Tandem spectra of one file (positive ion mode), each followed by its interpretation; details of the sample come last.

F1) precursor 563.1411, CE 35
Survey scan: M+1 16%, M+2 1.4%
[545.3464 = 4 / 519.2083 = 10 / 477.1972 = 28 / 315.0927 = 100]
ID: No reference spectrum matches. Tentative formulas, best first: C21H34NaO12P2+, score 0.33. Elutes at 54.6 min.

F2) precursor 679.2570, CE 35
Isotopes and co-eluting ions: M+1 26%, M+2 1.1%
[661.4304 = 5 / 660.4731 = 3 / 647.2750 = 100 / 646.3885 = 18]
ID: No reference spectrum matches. Tentative formulas, best first: C27H44N4O14P+, score 0.19. Elutes at 54.5 min.

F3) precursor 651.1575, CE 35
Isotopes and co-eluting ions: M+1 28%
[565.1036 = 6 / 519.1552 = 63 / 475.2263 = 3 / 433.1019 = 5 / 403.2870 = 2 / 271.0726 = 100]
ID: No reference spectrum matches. Tentative formulas, best first: C32H33ClNaO11+, score 0.08. Elutes at 54.8 min.

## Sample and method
Listed for the study as a whole: Petroselinum crispum, blank sample
Mass spectrometer: LTQ-FT (Thermo Fisher Scientific)
Sample metadata: organism: Petroselinum crispum; treatment: cultivation shelf grown, 15N labeled; cultivar: Paramount; tissue: shoot
Study: LC-MS analysis of parsley
Accession: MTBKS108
